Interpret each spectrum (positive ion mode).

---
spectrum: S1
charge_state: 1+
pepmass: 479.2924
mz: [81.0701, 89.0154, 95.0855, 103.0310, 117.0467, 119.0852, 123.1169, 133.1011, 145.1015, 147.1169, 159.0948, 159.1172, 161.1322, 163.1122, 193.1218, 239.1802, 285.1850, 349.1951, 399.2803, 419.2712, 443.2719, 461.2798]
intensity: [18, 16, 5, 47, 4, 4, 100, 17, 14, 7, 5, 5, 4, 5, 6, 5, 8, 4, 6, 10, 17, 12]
assignment: ["C6H9+", null, "C7H11+", null, null, "C9H11+", "C9H15+", "C10H13+", "C11H13+", "C11H15+", null, "C12H15+", null, "C11H15O+", "C12H17O2+", "C18H23+", "C19H25O2+", null, null, "C27H40KO+", "C29H40KO+", "C29H42KO2+"]
Annotation: Best ion formula, uncertain: C29H44KO3+. Another ion of the same compound would help confirm this. Confidence 0.84. Eluted at 6.4 min.

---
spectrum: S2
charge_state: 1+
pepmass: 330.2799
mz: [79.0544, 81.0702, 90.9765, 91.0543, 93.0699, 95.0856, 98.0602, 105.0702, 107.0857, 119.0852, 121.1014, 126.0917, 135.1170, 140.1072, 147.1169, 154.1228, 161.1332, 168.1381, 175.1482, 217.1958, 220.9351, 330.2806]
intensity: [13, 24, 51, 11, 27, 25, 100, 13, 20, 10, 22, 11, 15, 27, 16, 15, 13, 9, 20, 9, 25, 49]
assignment: ["C6H7+", "C6H9+", null, "C7H7+", "C7H9+", "C7H11+", "C5H8NO+", "C8H9+", "C8H11+", "C9H11+", "C9H13+", "C7H12NO+", "C10H15+", "C8H14NO+", "C11H15+", "C9H16NO+", "C12H17+", "C10H18NO+", "C13H19+", "C16H25+", null, "C22H36NO+ precursor"]
Annotation: Best ion formula, uncertain: C22H36NO+. Confidence 0.84. Eluted at 6.4 min.

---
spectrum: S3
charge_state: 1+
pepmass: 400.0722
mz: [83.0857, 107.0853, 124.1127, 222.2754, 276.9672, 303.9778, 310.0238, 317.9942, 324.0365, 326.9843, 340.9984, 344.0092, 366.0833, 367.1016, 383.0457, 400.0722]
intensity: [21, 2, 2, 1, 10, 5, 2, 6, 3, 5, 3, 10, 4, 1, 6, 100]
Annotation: Losses from the precursor: NH3 to 383.0457, H2S to 366.0833, C4H8 to 344.0092, C3H9N to 340.9984. Low-mass fragments fit 124.1127 C8H14N+, 107.0853 C8H11+, 83.0857 C6H11+. Candidate ion formulas, none certain: C20H15N3NaO3S+, score 0.12. Eluted at 6.6 min.

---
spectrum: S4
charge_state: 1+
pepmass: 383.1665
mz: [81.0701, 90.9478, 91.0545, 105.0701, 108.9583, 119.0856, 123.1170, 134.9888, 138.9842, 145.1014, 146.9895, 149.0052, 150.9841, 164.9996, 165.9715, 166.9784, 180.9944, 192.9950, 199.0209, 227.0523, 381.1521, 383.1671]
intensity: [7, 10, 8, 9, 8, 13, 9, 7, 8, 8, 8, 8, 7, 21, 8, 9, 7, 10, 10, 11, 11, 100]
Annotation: Likely iron adduct ion: FeC14H35N2O4S+. Confidence 0.58. Eluted at 6.7 min.

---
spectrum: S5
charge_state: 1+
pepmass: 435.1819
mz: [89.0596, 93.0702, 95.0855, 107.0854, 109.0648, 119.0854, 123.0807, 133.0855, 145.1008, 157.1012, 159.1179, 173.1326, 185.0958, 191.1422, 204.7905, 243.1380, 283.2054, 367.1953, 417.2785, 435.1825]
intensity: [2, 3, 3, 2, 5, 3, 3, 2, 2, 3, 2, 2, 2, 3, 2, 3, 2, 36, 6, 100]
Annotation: Low-mass fragments fit 173.1326 C13H17+, 157.1012 C12H13+, 145.1008 C11H13+, 123.0807 C8H11O+, 119.0854 C9H11+, 107.0854 C8H11+, 95.0855 C7H11+, 93.0702 C7H9+. Eluted at 6.7 min.

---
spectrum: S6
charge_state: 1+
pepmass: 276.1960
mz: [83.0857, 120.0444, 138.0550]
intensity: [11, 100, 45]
assignment: ["C6H11+", "C7H6NO+", "C7H8NO2+"]
Annotation: Tentatively Menthyl anthranilate, CC1CCC(C(C)C)C(OC(=O)c2ccccc2N)C1 (C17H25NO2, [M+H]+). Likely class: Prenol lipids. Confidence 0.69. Eluted at 6.8 min.
Structure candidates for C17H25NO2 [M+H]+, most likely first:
Menthyl anthranilate, CC1CCC(C(C)C)C(OC(=O)c2ccccc2N)C1 69%
Citronellyl anthranilate, CC(C)=CCCC(C)CCOC(=O)c1ccccc1N 15%
not listed 16%

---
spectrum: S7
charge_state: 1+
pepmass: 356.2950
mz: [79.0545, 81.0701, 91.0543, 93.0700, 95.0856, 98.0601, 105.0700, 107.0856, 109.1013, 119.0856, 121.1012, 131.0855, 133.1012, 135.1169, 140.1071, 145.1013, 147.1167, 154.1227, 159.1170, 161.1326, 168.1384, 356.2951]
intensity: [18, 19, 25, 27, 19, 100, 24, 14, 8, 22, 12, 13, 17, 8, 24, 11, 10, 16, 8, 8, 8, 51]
assignment: ["C6H7+", "C6H9+", "C7H7+", "C7H9+", "C7H11+", "C5H8NO+", "C8H9+", "C8H11+", "C8H13+", "C9H11+", "C9H13+", "C10H11+", "C10H13+", "C10H15+", "C8H14NO+", "C11H13+", "C11H15+", "C9H16NO+", "C12H15+", "C12H17+", "C10H18NO+", "C24H38NO+ precursor"]
Annotation: Tentatively the lipid FA 20:5 amide of pyrrolidine (C24H37NO, [M+H]+). Confidence 0.73. Eluted at 6.9 min.

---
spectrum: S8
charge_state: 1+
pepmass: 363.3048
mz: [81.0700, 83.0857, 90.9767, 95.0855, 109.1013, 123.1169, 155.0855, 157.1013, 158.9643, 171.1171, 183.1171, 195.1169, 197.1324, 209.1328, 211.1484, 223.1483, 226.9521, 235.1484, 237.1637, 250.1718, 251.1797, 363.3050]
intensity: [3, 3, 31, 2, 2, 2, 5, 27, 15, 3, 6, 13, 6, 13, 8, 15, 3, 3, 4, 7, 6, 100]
assignment: ["C6H9+", "C6H11+", null, "C7H11+", "C8H13+", "C9H15+", "C12H11+", "C12H13+", null, "C13H15+", "C14H15+", "C15H15+", "C15H17+", "C16H17+", "C16H19+", "C17H19+", null, "C18H19+", "C18H21+", "C19H22+•", "C19H23+", "C27H39+ precursor"]
Annotation: Best ion formula, uncertain: C27H39+. Confidence 0.74. Eluted at 6.9 min.

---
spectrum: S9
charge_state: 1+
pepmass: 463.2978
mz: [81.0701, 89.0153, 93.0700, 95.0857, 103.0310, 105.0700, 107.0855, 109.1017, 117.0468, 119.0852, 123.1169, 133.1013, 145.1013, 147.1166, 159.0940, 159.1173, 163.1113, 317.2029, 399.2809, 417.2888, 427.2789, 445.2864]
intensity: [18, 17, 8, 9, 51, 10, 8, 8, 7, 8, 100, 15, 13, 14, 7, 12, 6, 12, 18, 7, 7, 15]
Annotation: Losses from the precursor: H2O to 445.2864, CH2O2 + H2O to 399.2809. Low-mass fragments fit 159.1173 C12H15+, 147.1166 C11H15+, 145.1013 C11H13+, 133.1013 C10H13+, 123.1169 C9H15+, 119.0852 C9H11+, 109.1017 C8H13+, 107.0855 C8H11+, 105.0700 C8H9+, 95.0857 C7H11+, 93.0700 C7H9+, 81.0701 C6H9+. Candidate ion formulas, none certain: C27H44O4P+, score 0.49. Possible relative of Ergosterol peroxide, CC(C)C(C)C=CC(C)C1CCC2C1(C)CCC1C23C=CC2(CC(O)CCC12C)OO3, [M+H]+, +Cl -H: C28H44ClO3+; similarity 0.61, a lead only. Eluted at 6.9 min.

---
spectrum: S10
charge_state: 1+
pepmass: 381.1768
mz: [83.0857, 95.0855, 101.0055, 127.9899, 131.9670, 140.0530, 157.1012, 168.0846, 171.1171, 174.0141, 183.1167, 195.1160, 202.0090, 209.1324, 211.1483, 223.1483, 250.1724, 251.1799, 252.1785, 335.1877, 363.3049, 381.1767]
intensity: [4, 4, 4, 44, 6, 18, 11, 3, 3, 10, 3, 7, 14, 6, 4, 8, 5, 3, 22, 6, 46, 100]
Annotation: Low-mass fragments fit 171.1171 C13H15+, 157.1012 C12H13+, 95.0855 C7H11+, 83.0857 C6H11+. Eluted at 7.0 min.

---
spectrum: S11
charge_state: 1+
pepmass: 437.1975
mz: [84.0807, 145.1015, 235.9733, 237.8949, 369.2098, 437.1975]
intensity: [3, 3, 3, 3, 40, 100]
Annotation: Low-mass fragments fit 145.1015 C11H13+, 84.0807 C5H10N+. Eluted at 7.1 min.

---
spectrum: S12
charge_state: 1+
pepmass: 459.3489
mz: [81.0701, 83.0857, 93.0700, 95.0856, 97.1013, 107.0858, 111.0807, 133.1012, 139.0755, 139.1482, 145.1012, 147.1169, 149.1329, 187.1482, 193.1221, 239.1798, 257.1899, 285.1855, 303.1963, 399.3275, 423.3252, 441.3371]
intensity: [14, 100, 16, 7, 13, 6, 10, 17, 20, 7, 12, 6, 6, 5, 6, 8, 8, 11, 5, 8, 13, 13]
assignment: ["C6H9+", "C6H11+", "C7H9+", "C7H11+", "C7H13+", "C8H11+", "C7H11O+", "C10H13+", "C8H11O2+", "C10H19+", "C11H13+", "C11H15+", "C11H17+", "C14H19+", "C12H17O2+", "C18H23+", "C18H25O+", "C19H25O2+", "C19H27O3+", "C27H43O2+", "C29H43O2+", "C29H45O3+"]
Annotation: Best ion formula, uncertain: C29H47O4+. Another ion of the same compound would help confirm this. Confidence 0.50. Eluted at 7.1 min.

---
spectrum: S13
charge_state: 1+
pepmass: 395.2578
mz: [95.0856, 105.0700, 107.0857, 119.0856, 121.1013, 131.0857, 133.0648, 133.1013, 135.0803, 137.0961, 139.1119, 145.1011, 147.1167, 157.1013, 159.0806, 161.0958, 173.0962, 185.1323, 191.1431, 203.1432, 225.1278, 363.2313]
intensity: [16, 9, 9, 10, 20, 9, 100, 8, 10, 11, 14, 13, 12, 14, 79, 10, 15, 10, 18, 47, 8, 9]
assignment: ["C7H11+", "C8H9+", "C8H11+", "C9H11+", "C9H13+", "C10H11+", "C9H9O+", "C10H13+", "C9H11O+", "C9H13O+", "C9H15O+", "C11H13+", "C11H15+", "C12H13+", "C11H11O+", "C11H13O+", "C12H13O+", "C14H17+", "C13H19O+", "C14H19O+", "C16H17O+", "C25H31O2+"]
Annotation: Ion C26H35O3+, likely [M+H]+ of C26H34O3; structure open. Likely class: Prenol lipids. Confidence 0.78. Eluted at 7.1 min.
Structure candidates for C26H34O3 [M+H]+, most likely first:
COC(=O)C(C)=CC=CC=C(C)C=CC=C(C)C=CC1=C(C)C(=O)CCC1(C)C (in silico) 12%
not listed 88%

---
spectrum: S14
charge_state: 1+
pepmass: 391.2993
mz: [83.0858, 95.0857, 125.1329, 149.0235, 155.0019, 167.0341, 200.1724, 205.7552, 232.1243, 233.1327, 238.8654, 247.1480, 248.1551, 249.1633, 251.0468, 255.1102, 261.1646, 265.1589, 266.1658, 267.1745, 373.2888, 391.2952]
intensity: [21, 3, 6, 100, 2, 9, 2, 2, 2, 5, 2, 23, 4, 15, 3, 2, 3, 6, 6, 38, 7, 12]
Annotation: Low-mass fragments fit 125.1329 C9H17+, 83.0858 C6H11+. Eluted at 7.1 min.

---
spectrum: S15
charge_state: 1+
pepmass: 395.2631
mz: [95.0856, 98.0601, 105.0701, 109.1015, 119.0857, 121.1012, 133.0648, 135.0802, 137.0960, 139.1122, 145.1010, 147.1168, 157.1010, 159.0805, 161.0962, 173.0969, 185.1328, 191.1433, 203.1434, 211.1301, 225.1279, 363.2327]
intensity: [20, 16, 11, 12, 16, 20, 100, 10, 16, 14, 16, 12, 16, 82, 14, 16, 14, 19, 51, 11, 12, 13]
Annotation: Low-mass fragments fit 157.1010 C12H13+, 147.1168 C11H15+, 145.1010 C11H13+, 139.1122 C9H15O+, 121.1012 C9H13+, 119.0857 C9H11+, 109.1015 C8H13+, 105.0701 C8H9+, 98.0601 C5H8NO+, 95.0856 C7H11+. Eluted at 7.2 min.

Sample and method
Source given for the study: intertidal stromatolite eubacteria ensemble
Instrument: Q Exactive
Preparation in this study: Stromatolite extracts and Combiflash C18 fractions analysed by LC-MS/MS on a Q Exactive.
Setting: intertidal pool
Data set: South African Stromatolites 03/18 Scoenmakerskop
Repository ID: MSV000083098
